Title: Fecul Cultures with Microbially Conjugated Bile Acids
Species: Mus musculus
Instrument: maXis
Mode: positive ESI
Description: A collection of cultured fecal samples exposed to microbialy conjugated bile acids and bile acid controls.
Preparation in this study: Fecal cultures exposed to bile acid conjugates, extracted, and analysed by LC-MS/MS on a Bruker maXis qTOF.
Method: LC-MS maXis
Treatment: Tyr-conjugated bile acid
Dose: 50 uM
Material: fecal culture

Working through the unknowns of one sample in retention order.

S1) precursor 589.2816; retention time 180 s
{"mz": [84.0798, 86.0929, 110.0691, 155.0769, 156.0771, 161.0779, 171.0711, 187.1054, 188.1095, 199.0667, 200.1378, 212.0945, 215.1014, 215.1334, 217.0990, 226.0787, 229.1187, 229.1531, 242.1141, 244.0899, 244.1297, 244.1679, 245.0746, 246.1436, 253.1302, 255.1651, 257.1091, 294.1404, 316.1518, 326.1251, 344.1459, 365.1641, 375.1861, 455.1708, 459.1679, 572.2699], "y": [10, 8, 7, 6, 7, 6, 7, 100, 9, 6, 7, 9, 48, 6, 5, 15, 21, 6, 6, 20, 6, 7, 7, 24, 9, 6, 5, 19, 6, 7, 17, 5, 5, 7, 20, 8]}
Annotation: Likely formula C24H40N6O11 ([M+H]+, ion C24H41N6O11+). A better scan would help confirm this. Confidence 0.88.
Possible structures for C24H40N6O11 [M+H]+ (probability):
  CC(C)CC(NC(=O)C(CC(N)=O)NC(=O)C(CCC(=O)O)NC(=O)C(NC(=O)C(N)CC(=O)O)C(C)C)C(=O)O (in silico) (0.06)
  CCC(C)C(NC(=O)C(CC(N)=O)NC(=O)C(CCC(=O)O)NC(=O)C(NC(=O)C(N)CC(=O)O)C(C)C)C(=O)O (in silico) (0.04)
  none of these (0.90)
Annotated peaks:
  84.0798 C5H10N+
  110.0691 C5H8N3+
  187.1054 C8H15N2O3+
  200.1378 C9H18N3O2+
  217.0990 C17H13+
  229.1531 C11H21N2O3+
  242.1141 C15H16NO2+
  244.0899 C9H14N3O5+
  244.1297 C15H18NO2+
  244.1679 C16H22NO+
  246.1436 C10H20N3O4+
  253.1302 C16H17N2O+
  255.1651 C8H23N4O5+
  326.1251 C9H20N5O8+

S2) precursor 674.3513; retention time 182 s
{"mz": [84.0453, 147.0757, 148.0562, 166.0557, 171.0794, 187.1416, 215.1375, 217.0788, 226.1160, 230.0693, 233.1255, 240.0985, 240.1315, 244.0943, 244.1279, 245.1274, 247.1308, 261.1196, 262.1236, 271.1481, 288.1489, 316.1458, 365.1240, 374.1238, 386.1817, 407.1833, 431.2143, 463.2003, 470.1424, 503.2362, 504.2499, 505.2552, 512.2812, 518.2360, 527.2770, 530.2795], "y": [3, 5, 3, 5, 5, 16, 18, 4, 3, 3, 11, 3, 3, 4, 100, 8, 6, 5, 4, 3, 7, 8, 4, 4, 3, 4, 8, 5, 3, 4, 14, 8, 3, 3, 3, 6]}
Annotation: Likely formula C32H47N7O9 ([M+H]+, ion C32H48N7O9+). A better scan would help confirm this. Confidence 0.72.
Possible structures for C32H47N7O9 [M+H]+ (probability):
  CC(N)C(=O)NC(C(=O)N1CCCC1C(=O)NC(Cc1ccc(O)cc1)C(=O)N1CCCC1C(=O)NC(CCC(N)=O)C(=O)O)C(C)C (0.25)
  none of these (0.75)
Annotated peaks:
  147.0757 C5H11N2O3+
  171.0794 C12H11O+
  187.1416 C9H19N2O2+
  215.1375 C10H19N2O3+
  217.0788 C8H13N2O5+
  233.1255 C13H17N2O2+
  245.1274 C14H17N2O2+
  247.1308 C15H19O3+
  463.2003 C23H31N2O8+

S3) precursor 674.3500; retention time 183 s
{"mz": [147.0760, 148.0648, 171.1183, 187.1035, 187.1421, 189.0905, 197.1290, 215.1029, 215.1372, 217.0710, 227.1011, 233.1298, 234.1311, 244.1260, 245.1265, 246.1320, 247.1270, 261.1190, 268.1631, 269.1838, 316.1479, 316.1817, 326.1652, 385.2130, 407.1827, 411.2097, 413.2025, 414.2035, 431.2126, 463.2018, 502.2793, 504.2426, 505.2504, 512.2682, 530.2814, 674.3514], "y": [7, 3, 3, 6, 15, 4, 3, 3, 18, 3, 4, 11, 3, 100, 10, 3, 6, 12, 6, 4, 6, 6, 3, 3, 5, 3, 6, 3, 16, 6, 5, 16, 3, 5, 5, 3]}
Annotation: Likely formula C32H47N7O9 ([M+H]+, ion C32H48N7O9+). Confidence 0.77.
Possible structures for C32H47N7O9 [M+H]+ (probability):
  CC(N)C(=O)NC(C(=O)N1CCCC1C(=O)NC(Cc1ccc(O)cc1)C(=O)N1CCCC1C(=O)NC(CCC(N)=O)C(=O)O)C(C)C (0.14)
  none of these (0.86)
Annotated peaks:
  147.0760 C5H11N2O3+
  187.1421 C9H19N2O2+
  189.0905 C12H13O2+
  215.1372 C10H19N2O3+
  233.1298 C18H17+
  268.1631 C13H22N3O3+
  269.1838 C14H25N2O3+
  463.2018 C23H31N2O8+
  674.3514 C32H48N7O9+ (precursor)

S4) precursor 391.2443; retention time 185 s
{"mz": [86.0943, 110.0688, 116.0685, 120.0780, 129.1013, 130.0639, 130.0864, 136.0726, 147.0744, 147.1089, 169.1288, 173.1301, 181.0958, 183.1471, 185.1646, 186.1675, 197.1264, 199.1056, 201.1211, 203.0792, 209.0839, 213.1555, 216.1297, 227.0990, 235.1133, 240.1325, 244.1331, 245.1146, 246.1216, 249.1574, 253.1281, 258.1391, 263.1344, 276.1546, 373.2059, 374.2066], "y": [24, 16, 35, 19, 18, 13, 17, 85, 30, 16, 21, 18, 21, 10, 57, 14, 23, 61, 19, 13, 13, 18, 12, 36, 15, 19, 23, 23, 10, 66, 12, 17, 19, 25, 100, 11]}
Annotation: Low-mass fragments fit 130.0864 C6H12NO2+, 116.0685 C5H10NO2+, 86.0943 C5H12N+. Often a marker: 86.0943 (leucine or isoleucine immonium); isomers are possible. No confident formula. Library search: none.

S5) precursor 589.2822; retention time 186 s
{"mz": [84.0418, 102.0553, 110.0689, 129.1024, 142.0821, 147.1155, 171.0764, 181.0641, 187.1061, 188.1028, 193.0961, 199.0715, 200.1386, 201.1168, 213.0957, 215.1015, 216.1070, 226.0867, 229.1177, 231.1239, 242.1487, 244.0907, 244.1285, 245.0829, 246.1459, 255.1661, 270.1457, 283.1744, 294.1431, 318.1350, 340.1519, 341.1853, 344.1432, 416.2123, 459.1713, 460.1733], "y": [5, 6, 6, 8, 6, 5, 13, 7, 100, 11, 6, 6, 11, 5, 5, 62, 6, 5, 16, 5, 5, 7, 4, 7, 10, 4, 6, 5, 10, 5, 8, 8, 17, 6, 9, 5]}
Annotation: Likely formula C24H40N6O11 ([M+H]+, ion C24H41N6O11+). A better scan would help confirm this. Confidence 0.90.
Possible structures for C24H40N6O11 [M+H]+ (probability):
  CC(C)CC(NC(=O)C(CC(N)=O)NC(=O)C(CCC(=O)O)NC(=O)C(NC(=O)C(N)CC(=O)O)C(C)C)C(=O)O (in silico) (0.06)
  CCC(C)C(NC(=O)C(CC(N)=O)NC(=O)C(CCC(=O)O)NC(=O)C(NC(=O)C(N)CC(=O)O)C(C)C)C(=O)O (in silico) (0.04)
  none of these (0.90)
Annotated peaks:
  102.0553 C4H8NO2+
  110.0689 C5H8N3+
  129.1024 C6H13N2O+
  147.1155 C11H15+
  171.0764 C7H11N2O3+
  181.0641 C13H9O+
  187.1061 C8H15N2O3+
  193.0961 C10H13N2O2+
  200.1386 C9H18N3O2+
  242.1487 C11H20N3O3+
  244.0907 C9H14N3O5+
  246.1459 C15H20NO2+
  270.1457 C17H20NO2+
  341.1853 C13H29N2O8+
  344.1432 C14H22N3O7+
  460.1733 C20H30NO11+

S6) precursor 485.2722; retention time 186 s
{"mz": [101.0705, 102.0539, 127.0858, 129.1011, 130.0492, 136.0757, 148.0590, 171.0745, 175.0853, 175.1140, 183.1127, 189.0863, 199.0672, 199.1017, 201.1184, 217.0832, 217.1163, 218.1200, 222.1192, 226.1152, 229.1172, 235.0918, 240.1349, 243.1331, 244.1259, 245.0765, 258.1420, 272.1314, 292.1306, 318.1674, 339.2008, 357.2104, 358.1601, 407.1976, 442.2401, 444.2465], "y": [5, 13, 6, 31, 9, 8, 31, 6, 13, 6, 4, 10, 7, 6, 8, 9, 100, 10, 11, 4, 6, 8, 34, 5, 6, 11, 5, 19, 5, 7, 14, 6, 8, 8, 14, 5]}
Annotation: Low-mass fragments fit 102.0539 C4H8NO2+, 101.0705 C4H9N2O+. No confident formula. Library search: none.

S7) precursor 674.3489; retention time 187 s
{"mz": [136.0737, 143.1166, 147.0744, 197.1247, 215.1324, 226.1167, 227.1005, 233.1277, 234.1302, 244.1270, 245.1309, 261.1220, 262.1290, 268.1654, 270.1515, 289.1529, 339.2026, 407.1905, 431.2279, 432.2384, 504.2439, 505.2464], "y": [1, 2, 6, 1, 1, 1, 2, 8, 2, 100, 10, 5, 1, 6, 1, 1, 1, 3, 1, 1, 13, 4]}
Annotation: [M+H]+ of C32H47N7O9; a weak lead is CC(N)C(=O)NC(C(=O)N1CCCC1C(=O)NC(Cc1ccc(O)cc1)C(=O)N1CCCC1C(=O)NC(CCC(N)=O)C(=O)O)C(C)C or something close to it. Confidence 0.50.
Possible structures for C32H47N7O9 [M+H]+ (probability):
  CC(N)C(=O)NC(C(=O)N1CCCC1C(=O)NC(Cc1ccc(O)cc1)C(=O)N1CCCC1C(=O)NC(CCC(N)=O)C(=O)O)C(C)C (0.50)
  none of these (0.50)
Annotated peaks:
  147.0744 C5H11N2O3+
  233.1277 C13H17N2O2+
  261.1220 C14H17N2O3+

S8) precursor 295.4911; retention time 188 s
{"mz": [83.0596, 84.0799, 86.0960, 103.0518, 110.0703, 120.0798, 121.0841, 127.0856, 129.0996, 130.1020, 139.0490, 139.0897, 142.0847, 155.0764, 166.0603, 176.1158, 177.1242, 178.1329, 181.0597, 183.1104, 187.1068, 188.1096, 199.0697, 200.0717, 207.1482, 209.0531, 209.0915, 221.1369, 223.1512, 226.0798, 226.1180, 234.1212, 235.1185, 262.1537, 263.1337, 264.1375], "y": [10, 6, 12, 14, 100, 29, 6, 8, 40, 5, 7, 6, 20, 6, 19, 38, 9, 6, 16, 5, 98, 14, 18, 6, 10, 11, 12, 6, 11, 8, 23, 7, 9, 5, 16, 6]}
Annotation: Low-mass fragments fit 86.0960 C5H12N+, 84.0799 C5H10N+. No confident formula. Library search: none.

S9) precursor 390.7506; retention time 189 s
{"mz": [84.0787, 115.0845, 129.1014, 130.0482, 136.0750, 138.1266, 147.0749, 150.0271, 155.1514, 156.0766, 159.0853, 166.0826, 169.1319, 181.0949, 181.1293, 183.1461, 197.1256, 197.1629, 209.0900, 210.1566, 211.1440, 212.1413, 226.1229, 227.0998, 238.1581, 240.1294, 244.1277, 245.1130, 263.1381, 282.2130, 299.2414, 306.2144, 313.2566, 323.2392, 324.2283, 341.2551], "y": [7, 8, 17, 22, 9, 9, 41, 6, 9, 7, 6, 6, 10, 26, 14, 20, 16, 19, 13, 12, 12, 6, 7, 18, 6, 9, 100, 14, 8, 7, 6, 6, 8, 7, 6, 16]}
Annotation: Low-mass fragments fit 155.1514 C9H19N2+, 115.0845 C5H11N2O+, 84.0787 C5H10N+. No confident formula. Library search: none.

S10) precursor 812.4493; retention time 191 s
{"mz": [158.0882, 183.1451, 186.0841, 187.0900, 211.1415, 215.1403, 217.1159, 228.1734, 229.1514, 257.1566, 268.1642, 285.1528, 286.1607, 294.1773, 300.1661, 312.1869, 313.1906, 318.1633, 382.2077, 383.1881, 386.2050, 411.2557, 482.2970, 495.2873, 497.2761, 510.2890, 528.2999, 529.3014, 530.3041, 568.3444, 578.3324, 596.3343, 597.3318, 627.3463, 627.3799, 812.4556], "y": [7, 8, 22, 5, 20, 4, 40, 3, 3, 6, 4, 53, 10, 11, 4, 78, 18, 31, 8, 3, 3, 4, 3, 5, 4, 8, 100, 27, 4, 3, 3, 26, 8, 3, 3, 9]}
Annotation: Likely formula C36H61N9O12 ([M+H]+, ion C36H62N9O12+). Confidence 0.79.
Annotated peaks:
  268.1642 C13H22N3O3+

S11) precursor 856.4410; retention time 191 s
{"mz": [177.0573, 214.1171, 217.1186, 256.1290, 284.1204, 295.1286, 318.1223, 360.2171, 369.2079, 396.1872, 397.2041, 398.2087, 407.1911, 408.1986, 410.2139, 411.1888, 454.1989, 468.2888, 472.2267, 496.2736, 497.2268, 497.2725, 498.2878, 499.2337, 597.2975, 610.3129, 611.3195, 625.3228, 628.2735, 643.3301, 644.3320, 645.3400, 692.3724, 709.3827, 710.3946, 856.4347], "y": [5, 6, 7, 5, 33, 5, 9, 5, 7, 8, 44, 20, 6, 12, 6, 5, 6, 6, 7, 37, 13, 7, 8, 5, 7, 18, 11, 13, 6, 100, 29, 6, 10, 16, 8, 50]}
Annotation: Likely formula C37H61N9O14 ([M+H]+, ion C37H62N9O14+). Likely class: Carboxylic acids and derivatives. A better scan would help confirm this. Confidence 0.79.
Annotated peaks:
  214.1171 C9H16N3O3+
  856.4347 C37H62N9O14+ (precursor)

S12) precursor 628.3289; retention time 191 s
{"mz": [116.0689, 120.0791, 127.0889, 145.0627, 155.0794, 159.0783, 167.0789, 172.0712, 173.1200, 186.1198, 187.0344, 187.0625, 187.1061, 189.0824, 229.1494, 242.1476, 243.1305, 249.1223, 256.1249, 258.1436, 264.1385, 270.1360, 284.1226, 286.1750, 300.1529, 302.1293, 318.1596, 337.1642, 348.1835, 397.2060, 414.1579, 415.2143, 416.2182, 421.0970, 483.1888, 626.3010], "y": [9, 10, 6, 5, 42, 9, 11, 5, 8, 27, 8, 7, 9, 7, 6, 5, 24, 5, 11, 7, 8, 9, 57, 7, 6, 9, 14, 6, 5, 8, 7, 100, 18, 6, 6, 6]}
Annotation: Likely formula C27H45N7O10 ([M+H]+, ion C27H46N7O10+). A better scan would help confirm this. Confidence 0.92.
Annotated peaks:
  116.0689 C5H10NO2+
  120.0791 C8H10N+
  145.0627 C10H9O+
  155.0794 C7H11N2O2+
  159.0783 C11H11O+
  167.0789 C8H11N2O2+
  172.0712 C6H10N3O3+
  187.1061 C8H15N2O3+
  242.1476 C11H20N3O3+
  249.1223 C13H17N2O3+
  270.1360 C7H20N5O6+
  483.1888 C22H31N2O10+

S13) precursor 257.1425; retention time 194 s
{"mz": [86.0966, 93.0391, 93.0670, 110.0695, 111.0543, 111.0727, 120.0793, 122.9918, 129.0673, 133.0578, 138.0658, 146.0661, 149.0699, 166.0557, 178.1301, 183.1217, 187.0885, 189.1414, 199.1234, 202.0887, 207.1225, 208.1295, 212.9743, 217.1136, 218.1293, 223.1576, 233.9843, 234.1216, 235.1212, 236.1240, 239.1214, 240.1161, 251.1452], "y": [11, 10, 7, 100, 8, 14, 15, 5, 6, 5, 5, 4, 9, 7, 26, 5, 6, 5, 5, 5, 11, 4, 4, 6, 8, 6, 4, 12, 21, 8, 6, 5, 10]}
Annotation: Low-mass fragments fit 86.0966 C5H12N+. Formula candidates: C11H21N4OS+ 0.30. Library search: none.

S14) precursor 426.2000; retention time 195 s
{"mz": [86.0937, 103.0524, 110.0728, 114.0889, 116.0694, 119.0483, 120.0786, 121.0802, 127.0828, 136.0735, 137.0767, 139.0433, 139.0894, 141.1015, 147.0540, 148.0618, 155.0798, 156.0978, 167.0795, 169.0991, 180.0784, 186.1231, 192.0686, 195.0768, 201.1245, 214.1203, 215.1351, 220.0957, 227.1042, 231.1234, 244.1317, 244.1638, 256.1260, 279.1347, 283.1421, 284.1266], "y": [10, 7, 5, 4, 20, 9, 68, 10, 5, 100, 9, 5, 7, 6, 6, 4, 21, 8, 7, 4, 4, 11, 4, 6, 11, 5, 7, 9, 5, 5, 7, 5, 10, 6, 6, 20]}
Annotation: [M+H]+ of C23H27N3O5; a weak lead is Phe-Tyr-Pro, NC(Cc1ccccc1)C(=O)NC(Cc1ccc(O)cc1)C(=O)N1CCCC1C(=O)O or something close to it. Likely class: Carboxylic acids and derivatives. Confidence 0.58.
Possible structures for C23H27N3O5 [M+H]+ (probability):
  Phe-Tyr-Pro, NC(Cc1ccccc1)C(=O)NC(Cc1ccc(O)cc1)C(=O)N1CCCC1C(=O)O (0.58)
  Tyr-Phe-Pro, NC(Cc1ccc(O)cc1)C(=O)NC(Cc1ccccc1)C(=O)N1CCCC1C(=O)O (0.09)
  none of these (0.33)
Annotated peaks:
  103.0524 C8H7+
  114.0889 C6H12NO+
  116.0694 C5H10NO2+
  119.0483 C8H7O+
  120.0786 C8H10N+
  136.0735 C8H10NO+
  141.1015 C7H13N2O+
  147.0540 C8H7N2O+
  155.0798 C7H11N2O2+
  167.0795 C8H11N2O2+
  169.0991 C13H13+
  180.0784 C13H10N+
  186.1231 C8H16N3O2+
  201.1245 C14H17O+
  214.1203 C14H16NO+
  215.1351 C10H19N2O3+
  220.0957 C12H14NO3+
  227.1042 C15H15O2+
  244.1317 C15H18NO2+
  244.1638 C11H22N3O3+
  256.1260 C11H18N3O4+
  279.1347 C19H19O2+
  283.1421 C17H19N2O2+
  284.1266 C17H18NO3+

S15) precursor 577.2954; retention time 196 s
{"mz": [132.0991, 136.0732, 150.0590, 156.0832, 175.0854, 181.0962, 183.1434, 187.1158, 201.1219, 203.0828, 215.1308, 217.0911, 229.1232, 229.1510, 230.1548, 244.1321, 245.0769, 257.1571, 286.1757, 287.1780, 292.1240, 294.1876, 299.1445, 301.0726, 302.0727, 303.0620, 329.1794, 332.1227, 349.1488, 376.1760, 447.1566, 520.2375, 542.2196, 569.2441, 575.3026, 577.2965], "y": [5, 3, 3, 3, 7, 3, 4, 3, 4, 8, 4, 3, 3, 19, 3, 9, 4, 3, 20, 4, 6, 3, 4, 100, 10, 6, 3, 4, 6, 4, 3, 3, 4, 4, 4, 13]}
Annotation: Likely formula C27H40N6O8 ([M+H]+, ion C27H41N6O8+). Likely class: Polypeptides. Confidence 0.85.
Possible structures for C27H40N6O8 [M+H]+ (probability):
  CC(C)CC(NC(=O)C1CCCN1C(=O)CNC(=O)C(CCC(N)=O)NC(=O)C(N)Cc1ccc(O)cc1)C(=O)O (in silico) (0.08)
  CCC(C)C(NC(=O)C1CCCN1C(=O)CNC(=O)C(CCC(N)=O)NC(=O)C(N)Cc1ccc(O)cc1)C(=O)O (in silico) (0.03)
  none of these (0.89)
Annotated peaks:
  175.0854 C10H11N2O+
  203.0828 C16H11+
  244.1321 C15H18NO2+
  349.1488 C16H21N4O5+
  577.2965 C27H41N6O8+ (precursor)

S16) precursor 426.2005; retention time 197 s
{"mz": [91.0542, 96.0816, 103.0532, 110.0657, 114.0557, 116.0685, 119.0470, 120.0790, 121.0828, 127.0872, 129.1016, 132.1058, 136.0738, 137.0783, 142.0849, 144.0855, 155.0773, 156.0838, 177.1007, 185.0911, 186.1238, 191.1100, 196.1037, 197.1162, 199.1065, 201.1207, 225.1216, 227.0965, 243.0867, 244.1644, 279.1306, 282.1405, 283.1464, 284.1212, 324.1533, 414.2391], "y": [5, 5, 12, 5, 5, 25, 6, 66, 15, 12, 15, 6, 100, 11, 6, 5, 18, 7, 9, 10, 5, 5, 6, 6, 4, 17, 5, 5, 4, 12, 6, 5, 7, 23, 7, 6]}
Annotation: [M+H]+ of C23H27N3O5; a weak lead is Phe-Tyr-Pro, NC(Cc1ccccc1)C(=O)NC(Cc1ccc(O)cc1)C(=O)N1CCCC1C(=O)O or something close to it. Likely class: Carboxylic acids and derivatives. Confidence 0.57.
Possible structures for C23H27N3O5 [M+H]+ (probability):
  Phe-Tyr-Pro, NC(Cc1ccccc1)C(=O)NC(Cc1ccc(O)cc1)C(=O)N1CCCC1C(=O)O (0.57)
  Tyr-Phe-Pro, NC(Cc1ccc(O)cc1)C(=O)NC(Cc1ccccc1)C(=O)N1CCCC1C(=O)O (0.09)
  none of these (0.34)
Annotated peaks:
  91.0542 C7H7+
  103.0532 C8H7+
  116.0685 C5H10NO2+
  119.0470 C8H7O+
  120.0790 C8H10N+
  127.0872 C6H11N2O+
  129.1016 C6H13N2O+
  136.0738 C8H10NO+
  142.0849 C7H12NO2+
  177.1007 C10H13N2O+
  185.0911 C8H13N2O3+
  197.1162 C11H17O3+
  199.1065 C9H15N2O3+
  201.1207 C9H17N2O3+
  225.1216 C11H17N2O3+
  244.1644 C11H22N3O3+
  279.1306 C14H19N2O4+
  282.1405 C13H20N3O4+
  283.1464 C22H19+
  284.1212 C12H18N3O5+
